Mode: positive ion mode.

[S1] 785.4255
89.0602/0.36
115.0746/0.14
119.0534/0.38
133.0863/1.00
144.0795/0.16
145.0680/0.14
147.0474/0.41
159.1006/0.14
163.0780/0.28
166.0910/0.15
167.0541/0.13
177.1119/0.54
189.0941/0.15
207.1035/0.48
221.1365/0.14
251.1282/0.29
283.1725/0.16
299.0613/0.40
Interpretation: Small ions: 89.0602 C4H9O2+. Possible markers: 89.0602 (polyethylene glycol unit). tR 6.9 min.

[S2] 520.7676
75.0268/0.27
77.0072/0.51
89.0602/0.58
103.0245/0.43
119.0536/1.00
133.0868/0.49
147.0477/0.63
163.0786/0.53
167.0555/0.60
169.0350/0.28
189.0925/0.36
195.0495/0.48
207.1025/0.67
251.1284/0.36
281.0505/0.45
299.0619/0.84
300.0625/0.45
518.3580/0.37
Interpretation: Small ions: 89.0602 C4H9O2+. Possible markers: 89.0602 (polyethylene glycol unit). tR 7.1 min.

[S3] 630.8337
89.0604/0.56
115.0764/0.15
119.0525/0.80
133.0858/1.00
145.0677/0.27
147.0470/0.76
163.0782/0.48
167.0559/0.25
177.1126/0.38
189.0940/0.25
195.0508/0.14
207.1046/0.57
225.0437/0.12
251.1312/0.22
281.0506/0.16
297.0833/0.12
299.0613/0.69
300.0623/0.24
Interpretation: Small ions: 115.0764 C6H11O2+, 89.0604 C4H9O2+. Possible markers: 89.0604 (polyethylene glycol unit). tR 7.0 min.

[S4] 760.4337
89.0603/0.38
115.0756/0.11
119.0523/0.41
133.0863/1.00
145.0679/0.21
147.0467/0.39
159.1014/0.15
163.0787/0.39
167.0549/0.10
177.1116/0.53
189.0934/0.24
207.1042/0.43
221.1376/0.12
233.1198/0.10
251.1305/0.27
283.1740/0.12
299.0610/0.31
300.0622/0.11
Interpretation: Small ions: 89.0603 C4H9O2+. Possible markers: 89.0603 (polyethylene glycol unit). tR 6.9 min.

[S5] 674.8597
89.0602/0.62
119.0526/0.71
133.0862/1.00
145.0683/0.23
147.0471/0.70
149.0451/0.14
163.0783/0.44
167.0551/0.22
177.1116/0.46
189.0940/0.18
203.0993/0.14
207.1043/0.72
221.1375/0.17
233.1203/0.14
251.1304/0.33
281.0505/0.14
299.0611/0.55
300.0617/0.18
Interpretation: Small ions: 89.0602 C4H9O2+. Possible markers: 89.0602 (polyethylene glycol unit). tR 7.0 min.

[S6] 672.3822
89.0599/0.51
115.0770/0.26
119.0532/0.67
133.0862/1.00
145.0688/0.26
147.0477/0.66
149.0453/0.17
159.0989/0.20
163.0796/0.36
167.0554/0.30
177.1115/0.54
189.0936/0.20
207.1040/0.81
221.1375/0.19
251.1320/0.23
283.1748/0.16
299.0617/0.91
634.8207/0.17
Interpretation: Small ions: 89.0599 C4H9O2+. Possible markers: 89.0599 (polyethylene glycol unit). tR 7.0 min.

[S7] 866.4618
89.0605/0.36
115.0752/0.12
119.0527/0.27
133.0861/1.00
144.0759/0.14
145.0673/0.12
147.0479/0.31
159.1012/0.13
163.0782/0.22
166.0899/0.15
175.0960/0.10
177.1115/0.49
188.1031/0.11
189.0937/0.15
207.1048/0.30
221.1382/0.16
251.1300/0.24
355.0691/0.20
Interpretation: Small ions: 144.0759 C5H10N3O2+, 89.0605 C4H9O2+. Possible markers: 89.0605 (polyethylene glycol unit). tR 7.4 min.

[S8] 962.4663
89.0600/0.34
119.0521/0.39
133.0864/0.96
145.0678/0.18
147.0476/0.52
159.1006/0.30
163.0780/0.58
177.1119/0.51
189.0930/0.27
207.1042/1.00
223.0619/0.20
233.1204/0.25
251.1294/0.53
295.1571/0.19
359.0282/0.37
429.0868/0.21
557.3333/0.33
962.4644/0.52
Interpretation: Small ions: 89.0600 C4H9O2+. Possible markers: 89.0600 (polyethylene glycol unit). tR 7.3 min.

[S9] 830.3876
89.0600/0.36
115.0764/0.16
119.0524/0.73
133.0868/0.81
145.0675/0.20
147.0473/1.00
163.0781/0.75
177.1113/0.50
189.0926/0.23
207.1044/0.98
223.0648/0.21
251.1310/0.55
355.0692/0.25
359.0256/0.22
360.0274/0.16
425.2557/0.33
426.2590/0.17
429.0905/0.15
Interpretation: Small ions: 115.0764 C6H11O2+, 89.0600 C4H9O2+. Possible markers: 89.0600 (polyethylene glycol unit). tR 7.3 min.

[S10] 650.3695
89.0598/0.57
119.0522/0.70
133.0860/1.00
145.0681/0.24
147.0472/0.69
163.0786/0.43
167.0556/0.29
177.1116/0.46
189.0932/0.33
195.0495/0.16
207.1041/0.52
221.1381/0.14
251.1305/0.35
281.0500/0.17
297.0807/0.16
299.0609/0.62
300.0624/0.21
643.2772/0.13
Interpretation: Small ions: 89.0598 C4H9O2+. Possible markers: 89.0598 (polyethylene glycol unit). tR 7.0 min.

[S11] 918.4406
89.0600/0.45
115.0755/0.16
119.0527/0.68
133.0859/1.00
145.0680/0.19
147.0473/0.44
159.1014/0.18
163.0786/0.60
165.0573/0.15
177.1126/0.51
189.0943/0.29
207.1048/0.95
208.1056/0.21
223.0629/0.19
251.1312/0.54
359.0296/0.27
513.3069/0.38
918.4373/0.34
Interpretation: Small ions: 89.0600 C4H9O2+. Possible markers: 89.0600 (polyethylene glycol unit). tR 7.3 min.

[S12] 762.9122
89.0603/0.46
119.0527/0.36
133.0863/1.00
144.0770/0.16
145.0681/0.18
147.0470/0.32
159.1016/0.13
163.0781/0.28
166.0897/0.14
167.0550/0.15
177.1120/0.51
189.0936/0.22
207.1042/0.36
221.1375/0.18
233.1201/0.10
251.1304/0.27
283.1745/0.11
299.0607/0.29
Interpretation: Small ions: 89.0603 C4H9O2+. Possible markers: 89.0603 (polyethylene glycol unit). tR 6.9 min.

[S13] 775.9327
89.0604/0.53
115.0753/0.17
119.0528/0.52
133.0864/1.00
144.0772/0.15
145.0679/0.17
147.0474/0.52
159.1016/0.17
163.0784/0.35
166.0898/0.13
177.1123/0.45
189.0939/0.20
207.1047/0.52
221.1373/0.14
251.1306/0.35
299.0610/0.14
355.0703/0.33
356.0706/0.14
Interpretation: Small ions: 89.0604 C4H9O2+. Possible markers: 89.0604 (polyethylene glycol unit). tR 7.5 min.

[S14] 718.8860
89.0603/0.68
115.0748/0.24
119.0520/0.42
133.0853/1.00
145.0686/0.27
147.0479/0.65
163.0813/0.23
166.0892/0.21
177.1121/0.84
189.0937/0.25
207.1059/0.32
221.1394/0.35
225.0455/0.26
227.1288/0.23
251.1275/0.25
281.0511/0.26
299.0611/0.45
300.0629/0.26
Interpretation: Small ions: 89.0603 C4H9O2+. Possible markers: 89.0603 (polyethylene glycol unit). tR 7.0 min.

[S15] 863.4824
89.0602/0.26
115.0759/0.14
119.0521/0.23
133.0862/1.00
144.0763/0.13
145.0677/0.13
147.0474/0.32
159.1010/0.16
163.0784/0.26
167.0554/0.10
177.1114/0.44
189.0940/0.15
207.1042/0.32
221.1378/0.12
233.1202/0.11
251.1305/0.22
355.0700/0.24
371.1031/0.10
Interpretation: Small ions: 144.0763 C5H10N3O2+, 115.0759 C6H11O2+, 89.0602 C4H9O2+. Possible markers: 89.0602 (polyethylene glycol unit). tR 7.4 min.

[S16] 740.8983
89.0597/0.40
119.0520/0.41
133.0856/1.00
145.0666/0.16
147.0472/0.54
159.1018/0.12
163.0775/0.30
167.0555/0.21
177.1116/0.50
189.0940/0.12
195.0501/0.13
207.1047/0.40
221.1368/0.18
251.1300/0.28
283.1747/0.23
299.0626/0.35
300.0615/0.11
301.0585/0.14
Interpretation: Small ions: 89.0597 C4H9O2+. Possible markers: 89.0597 (polyethylene glycol unit). tR 7.0 min.

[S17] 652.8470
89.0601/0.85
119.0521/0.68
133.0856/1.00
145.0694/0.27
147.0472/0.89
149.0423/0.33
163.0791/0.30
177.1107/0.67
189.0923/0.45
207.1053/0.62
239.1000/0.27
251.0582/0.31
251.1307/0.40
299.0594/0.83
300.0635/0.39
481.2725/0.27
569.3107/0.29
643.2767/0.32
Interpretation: Small ions: 89.0601 C4H9O2+. Possible markers: 89.0601 (polyethylene glycol unit). tR 7.0 min.

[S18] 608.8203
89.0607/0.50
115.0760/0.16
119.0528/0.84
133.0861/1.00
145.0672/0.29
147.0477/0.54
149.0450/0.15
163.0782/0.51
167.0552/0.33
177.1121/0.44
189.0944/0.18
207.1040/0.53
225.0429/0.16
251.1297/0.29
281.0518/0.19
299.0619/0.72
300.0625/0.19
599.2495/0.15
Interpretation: Small ions: 115.0760 C6H11O2+, 89.0607 C4H9O2+. Possible markers: 89.0607 (polyethylene glycol unit). tR 7.0 min.

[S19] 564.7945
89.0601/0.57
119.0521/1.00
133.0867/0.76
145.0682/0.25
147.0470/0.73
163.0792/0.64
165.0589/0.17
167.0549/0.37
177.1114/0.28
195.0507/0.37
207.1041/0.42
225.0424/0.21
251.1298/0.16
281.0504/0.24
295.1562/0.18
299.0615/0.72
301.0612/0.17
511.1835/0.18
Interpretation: Small ions: 89.0601 C4H9O2+. Possible markers: 89.0601 (polyethylene glycol unit). tR 7.1 min.

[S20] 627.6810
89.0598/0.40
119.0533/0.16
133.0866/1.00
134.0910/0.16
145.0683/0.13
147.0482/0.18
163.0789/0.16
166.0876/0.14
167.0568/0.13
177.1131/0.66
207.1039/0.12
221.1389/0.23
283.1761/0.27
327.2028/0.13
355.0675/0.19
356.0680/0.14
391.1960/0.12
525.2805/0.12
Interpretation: Small ions: 89.0598 C4H9O2+. Possible markers: 89.0598 (polyethylene glycol unit). tR 7.4 min.

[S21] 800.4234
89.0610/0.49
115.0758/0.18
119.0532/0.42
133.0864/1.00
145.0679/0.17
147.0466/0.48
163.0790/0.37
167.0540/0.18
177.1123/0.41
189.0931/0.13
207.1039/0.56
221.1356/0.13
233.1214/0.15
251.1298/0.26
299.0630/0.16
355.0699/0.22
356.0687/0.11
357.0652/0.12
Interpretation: Small ions: 115.0758 C6H11O2+. tR 7.5 min.

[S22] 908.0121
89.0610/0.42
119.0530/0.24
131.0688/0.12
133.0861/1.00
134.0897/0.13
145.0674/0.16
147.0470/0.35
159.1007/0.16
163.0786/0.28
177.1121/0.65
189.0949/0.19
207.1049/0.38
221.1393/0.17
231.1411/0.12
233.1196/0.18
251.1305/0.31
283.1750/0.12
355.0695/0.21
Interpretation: No confident match or formula. tR 7.4 min.

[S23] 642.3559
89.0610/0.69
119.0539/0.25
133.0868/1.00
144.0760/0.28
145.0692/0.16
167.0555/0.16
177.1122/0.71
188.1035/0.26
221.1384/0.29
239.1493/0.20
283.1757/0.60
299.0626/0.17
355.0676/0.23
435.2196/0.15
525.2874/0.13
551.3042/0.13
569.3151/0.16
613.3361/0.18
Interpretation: Small ions: 144.0760 C5H10N3O2+. tR 7.4 min.

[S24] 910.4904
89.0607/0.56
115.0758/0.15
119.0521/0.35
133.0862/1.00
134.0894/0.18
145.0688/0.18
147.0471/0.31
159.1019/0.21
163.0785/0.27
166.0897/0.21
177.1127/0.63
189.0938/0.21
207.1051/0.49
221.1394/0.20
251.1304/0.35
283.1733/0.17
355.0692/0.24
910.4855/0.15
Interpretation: Small ions: 159.1019 C8H15O3+, 115.0758 C6H11O2+, 89.0607 C4H9O2+. Possible markers: 89.0607 (polyethylene glycol unit). tR 7.4 min.

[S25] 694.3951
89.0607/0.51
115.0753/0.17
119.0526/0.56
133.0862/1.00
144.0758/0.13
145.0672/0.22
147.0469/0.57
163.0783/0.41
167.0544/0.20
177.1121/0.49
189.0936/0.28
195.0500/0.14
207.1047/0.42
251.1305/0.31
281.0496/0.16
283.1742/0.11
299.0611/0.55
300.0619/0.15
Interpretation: Small ions: 144.0758 C5H10N3O2+, 89.0607 C4H9O2+. Possible markers: 89.0607 (polyethylene glycol unit). tR 7.0 min.

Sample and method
Species: Homo sapiens
Instrument: maXis
Preparation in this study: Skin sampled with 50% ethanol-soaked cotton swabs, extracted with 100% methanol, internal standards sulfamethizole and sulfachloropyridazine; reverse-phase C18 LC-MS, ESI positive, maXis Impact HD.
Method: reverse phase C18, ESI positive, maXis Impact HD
Clinical group: transplant recipients, chronic illness
Treatment: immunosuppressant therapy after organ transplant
Side: Right
Time: clinic visit
Extract: methanol 100%
Material: hand skin swab
Data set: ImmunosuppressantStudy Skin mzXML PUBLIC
